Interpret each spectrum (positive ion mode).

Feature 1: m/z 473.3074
86.0957 ... 15 <C5H12N+> / 129.1028 ... 12 <C6H13N2O+> / 141.1022 ... 16 <C7H13N2O+> / 147.1121 ... 30 <C6H15N2O2+> / 155.1174 ... 15 <C8H15N2O+> / 183.1135 ... 27 <C9H15N2O2+> / 199.1077 ... 10 <C9H15N2O3+> / 200.1374 ... 100 / 227.0978 ... 12 <C5H15N4O6+> / 228.1351 ... 34
Tentative composition C21H41N6O6+. (p = 0.54). RT = 2.4 min

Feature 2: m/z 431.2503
86.0970 ... 39 <C5H12N+> / 110.0721 ... 25 / 120.0831 ... 16 / 159.0786 ... 15 <C9H9N3+•> / 173.1261 ... 18 / 183.1115 ... 25 <C9H15N2O2+> / 201.1220 ... 100 <C9H17N2O3+> / 203.1394 ... 20 <C9H19N2O3+> / 229.1174 ... 31 <C10H17N2O4+> / 229.1541 ... 18 <C11H21N2O3+>
Likely formula C19H34N4O7 ([M+H]+, ion C19H35N4O7+). (p = 0.85). RT = 3.3 min

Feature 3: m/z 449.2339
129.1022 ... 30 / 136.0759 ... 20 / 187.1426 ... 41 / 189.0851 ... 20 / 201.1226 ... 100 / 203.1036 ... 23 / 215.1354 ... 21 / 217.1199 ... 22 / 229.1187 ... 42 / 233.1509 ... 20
Not annotated. RT = 3.1 min

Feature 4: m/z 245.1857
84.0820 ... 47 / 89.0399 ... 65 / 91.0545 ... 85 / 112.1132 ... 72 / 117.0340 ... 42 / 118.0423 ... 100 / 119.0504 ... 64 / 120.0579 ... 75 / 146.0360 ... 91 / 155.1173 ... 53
No confident match or formula. RT = 3.4 min

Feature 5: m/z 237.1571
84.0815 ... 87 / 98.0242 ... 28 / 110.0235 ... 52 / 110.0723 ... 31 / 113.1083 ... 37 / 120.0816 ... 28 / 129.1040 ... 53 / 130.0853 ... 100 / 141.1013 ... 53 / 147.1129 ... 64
Fragments with one fitting formula: 84.0815 C5H10N+. RT = 2.4 min

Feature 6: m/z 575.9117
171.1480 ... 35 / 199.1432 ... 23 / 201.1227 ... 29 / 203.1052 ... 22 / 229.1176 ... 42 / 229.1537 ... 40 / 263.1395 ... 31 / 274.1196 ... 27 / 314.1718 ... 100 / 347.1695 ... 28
Unassigned. RT = 3.7 min

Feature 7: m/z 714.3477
120.0819 ... 45 / 136.0769 ... 46 / 187.1445 ... 85 <C9H19N2O2+> / 205.0968 ... 35 <C11H13N2O2+> / 215.1389 ... 100 <C10H19N2O3+> / 227.1758 ... 45 <C12H23N2O2+> / 242.1495 ... 31 <C11H20N3O3+> / 280.1294 ... 48 / 368.1604 ... 25 / 500.2167 ... 34
Likely formula C34H47N7O10 ([M+H]+, ion C34H48N7O10+). (p = 0.85). RT = 3.8 min

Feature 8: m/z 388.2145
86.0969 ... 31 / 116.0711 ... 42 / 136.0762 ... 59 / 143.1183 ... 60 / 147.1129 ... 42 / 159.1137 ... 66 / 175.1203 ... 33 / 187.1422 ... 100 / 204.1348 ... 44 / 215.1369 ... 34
Fragments with one fitting formula: 143.1183 C7H15N2O+, 136.0762 C8H10NO+, 116.0711 C5H10NO2+, 86.0969 C5H12N+. RT = 3.1 min

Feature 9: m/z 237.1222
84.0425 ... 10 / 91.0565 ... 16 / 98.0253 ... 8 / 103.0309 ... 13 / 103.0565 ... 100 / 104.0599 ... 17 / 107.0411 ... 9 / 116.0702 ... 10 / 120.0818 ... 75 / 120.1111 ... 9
Likely formula C12H16N2O3 ([M+H]+, ion C12H17N2O3+). Some main peaks are unassigned, so the spectrum may be mixed. RT = 1.4 min

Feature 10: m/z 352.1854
110.0711 ... 15 <C5H8N3+> / 120.0813 ... 17 / 129.1014 ... 17 <C6H13N2O+> / 136.0762 ... 100 <C8H10NO+> / 147.1130 ... 8 <C6H15N2O2+> / 154.0538 ... 10 / 175.1221 ... 7 <C11H15N2+> / 191.1043 ... 7 / 225.1047 ... 9 / 235.1417 ... 23
Likely formula C17H25N3O5 ([M+H]+, ion C17H26N3O5+). A better scan would help confirm this. (p = 0.82). RT = 2.3 min.
Structure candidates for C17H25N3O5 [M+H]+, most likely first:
- Tyr-Val-Ala, CC(NC(=O)C(NC(=O)C(N)Cc1ccc(O)cc1)C(C)C)C(=O)O 25%
- Tyr-Ala-Val, CC(NC(=O)C(N)Cc1ccc(O)cc1)C(=O)NC(C(=O)O)C(C)C 13%
- Val-Tyr-Ala, CC(NC(=O)C(Cc1ccc(O)cc1)NC(=O)C(N)C(C)C)C(=O)O 3%
- Ala-Tyr-Val, CC(N)C(=O)NC(Cc1ccc(O)cc1)C(=O)NC(C(=O)O)C(C)C 3%
- something else 56%

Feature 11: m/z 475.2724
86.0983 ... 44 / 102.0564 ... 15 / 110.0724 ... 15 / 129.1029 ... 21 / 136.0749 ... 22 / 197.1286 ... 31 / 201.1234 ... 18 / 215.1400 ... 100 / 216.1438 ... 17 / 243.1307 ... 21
Fragments with one fitting formula: 129.1029 C6H13N2O+. RT = 3.2 min

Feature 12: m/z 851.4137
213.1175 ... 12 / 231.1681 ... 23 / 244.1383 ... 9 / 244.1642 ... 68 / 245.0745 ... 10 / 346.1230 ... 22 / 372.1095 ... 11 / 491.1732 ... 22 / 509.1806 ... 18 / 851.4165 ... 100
Tentative composition C36H60N8NaO14+. Another ion of the same compound would help confirm this. (p = 0.51). RT = 2.9 min

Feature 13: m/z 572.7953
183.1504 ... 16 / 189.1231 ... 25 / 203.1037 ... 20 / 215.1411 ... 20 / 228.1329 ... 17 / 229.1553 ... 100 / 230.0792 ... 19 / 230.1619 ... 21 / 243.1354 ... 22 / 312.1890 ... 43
No annotation. RT = 3.9 min

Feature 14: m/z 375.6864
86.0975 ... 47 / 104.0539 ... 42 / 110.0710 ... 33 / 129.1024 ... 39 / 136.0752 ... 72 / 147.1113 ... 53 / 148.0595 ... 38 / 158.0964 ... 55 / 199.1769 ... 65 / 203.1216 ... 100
Fragments with one fitting formula: 158.0964 C11H12N+, 147.1113 C6H15N2O2+. RT = 2.9 min

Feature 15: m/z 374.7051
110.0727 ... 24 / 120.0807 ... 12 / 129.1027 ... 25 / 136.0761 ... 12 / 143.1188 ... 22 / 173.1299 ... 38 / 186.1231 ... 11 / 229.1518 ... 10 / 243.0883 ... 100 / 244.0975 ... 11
Fragments with one fitting formula: 143.1188 C7H15N2O+, 136.0761 C8H10NO+, 129.1027 C6H13N2O+. RT = 3.2 min

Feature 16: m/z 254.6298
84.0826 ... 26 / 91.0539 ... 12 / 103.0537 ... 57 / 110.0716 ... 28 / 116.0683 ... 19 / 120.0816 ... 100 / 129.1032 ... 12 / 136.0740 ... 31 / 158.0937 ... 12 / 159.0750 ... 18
Not annotated. RT = 2.3 min

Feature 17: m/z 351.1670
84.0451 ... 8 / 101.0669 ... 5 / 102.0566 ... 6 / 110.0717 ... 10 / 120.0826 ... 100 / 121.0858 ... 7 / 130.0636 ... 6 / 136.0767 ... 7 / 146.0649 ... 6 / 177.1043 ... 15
Fragments with one fitting formula: 84.0451 C4H6NO+. RT = 2.5 min

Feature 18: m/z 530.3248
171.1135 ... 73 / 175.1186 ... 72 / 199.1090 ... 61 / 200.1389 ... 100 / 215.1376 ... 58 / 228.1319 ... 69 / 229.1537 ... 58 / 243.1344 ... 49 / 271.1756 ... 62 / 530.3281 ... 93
No annotation. RT = 3.4 min

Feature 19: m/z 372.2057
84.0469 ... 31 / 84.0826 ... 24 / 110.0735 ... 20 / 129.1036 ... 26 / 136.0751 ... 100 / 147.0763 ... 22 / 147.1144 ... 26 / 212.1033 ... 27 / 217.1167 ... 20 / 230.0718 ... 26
Not annotated. RT = 2.7 min

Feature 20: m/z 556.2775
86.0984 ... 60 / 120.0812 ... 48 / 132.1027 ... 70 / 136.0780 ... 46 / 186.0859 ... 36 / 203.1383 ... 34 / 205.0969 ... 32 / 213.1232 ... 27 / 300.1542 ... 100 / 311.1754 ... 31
Fragments with one fitting formula: 132.1027 C6H14NO2+. RT = 4.0 min

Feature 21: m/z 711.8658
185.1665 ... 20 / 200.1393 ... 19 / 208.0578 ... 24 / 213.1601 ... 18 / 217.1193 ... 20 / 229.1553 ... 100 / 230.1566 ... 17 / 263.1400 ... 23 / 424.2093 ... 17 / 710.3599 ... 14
Unassigned. RT = 3.7 min

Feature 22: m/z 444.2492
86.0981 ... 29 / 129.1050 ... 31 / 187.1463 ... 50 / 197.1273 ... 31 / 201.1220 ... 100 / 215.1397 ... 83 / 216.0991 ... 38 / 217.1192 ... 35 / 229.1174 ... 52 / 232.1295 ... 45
Ranked ion formulas (unconfirmed): C24H34N3O5+, score 0.17. RT = 3.1 min

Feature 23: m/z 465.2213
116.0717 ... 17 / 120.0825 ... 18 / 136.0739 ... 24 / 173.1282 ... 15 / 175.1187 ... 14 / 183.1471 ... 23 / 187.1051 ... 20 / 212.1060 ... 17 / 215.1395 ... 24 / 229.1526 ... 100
Not annotated. RT = 3.2 min

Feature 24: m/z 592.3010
86.0971 ... 42 <C5H12N+> / 120.0813 ... 60 / 186.1231 ... 100 <C8H16N3O2+> / 217.0831 ... 53 <C8H13N2O5+> / 217.1338 ... 79 <C13H17N2O+> / 233.1646 ... 44 <C14H21N2O+> / 245.1322 ... 51 <C19H17+> / 263.1396 ... 64 <C14H19N2O3+> / 312.1530 ... 51 / 359.1746 ... 44 <C11H27N4O9+>
Likely formula C28H41N5O9 ([M+H]+, ion C28H42N5O9+). A better scan would help confirm this. (p = 0.72). RT = 3.8 min

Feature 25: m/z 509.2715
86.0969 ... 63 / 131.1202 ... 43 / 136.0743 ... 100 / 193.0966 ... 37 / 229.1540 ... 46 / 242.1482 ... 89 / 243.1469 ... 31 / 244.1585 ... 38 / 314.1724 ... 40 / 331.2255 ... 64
Fragments with one fitting formula: 86.0969 C5H12N+. RT = 3.6 min

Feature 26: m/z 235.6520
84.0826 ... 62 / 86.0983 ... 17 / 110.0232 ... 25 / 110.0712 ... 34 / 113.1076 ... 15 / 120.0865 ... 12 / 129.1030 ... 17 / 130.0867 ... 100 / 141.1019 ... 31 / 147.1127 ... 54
Unknown. RT = 2.4 min

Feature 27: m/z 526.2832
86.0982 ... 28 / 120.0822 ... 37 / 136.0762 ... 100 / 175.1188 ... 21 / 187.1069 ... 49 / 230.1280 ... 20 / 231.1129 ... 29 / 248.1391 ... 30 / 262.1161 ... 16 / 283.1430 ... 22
Fragments with one fitting formula: 136.0762 C8H10NO+. RT = 4.1 min

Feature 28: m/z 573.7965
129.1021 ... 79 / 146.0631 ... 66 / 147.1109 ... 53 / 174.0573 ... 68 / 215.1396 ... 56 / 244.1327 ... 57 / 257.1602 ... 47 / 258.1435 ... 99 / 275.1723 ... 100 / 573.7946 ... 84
Not annotated. RT = 3.2 min

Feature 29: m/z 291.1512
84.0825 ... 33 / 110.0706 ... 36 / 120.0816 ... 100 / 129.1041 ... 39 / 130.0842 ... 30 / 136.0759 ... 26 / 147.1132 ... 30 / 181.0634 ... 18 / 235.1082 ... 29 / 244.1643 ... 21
Unknown. RT = 2.5 min

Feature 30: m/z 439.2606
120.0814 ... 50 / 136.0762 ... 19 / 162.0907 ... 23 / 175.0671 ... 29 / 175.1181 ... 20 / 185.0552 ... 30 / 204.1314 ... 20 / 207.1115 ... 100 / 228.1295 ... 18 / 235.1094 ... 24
Fragments with one fitting formula: 136.0762 C8H10NO+. RT = 4.0 min

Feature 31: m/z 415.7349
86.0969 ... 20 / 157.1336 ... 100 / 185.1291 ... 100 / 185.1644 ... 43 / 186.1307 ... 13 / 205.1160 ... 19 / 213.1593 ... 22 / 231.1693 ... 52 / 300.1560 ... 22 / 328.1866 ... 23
Fragments with one fitting formula: 86.0969 C5H12N+. RT = 3.8 min

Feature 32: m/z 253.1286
84.0804 ... 13 <C5H10N+> / 103.0559 ... 24 / 110.0732 ... 69 / 116.0719 ... 22 / 120.0816 ... 100 / 121.0835 ... 19 / 141.0662 ... 12 <C6H9N2O2+> / 156.0765 ... 23 <C6H10N3O2+> / 158.0934 ... 18 / 175.1187 ... 47
Tentative composition C11H17N4O3+. This spectrum alone may not be enough to confirm it. (p = 0.57). RT = 2.4 min.
Structure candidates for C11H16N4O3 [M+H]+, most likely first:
- Histidylproline, NC(Cc1c[nH]cn1)C(=O)N1CCCC1C(=O)O 9%
- Pro-His, O=C(O)C(Cc1cnc[nH]1)NC(=O)C1CCCN1 3%
- something else 88%

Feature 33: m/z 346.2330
86.0964 ... 100 <C5H12N+> / 98.0231 ... 25 <C4H4NO2+> / 102.0550 ... 21 <C4H8NO2+> / 110.0688 ... 30 / 120.0660 ... 21 / 127.0843 ... 45 / 136.0744 ... 29 <C8H10NO+> / 141.1035 ... 53 / 155.1161 ... 25 / 186.1241 ... 30 <C8H16N3O2+>
Tentative composition C16H32N3O5+. Another ion of the same compound would help confirm this. (p = 0.57). RT = 2.9 min

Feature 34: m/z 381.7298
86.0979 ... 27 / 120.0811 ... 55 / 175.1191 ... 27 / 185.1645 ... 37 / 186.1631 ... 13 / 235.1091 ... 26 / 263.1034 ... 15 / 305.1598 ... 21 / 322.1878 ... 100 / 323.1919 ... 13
No annotation. RT = 3.9 min

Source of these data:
Sample origin: Mus musculus
Mass spectrometer: maXis
Background: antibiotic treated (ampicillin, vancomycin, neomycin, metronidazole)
Health: healthy
Method: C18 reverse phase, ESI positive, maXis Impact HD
Extract: methanol-water (7:3)
Material: caecum
Treatment: gavage of Taurocholic acid
Title: Antibiotic Mice All Tissue
Repository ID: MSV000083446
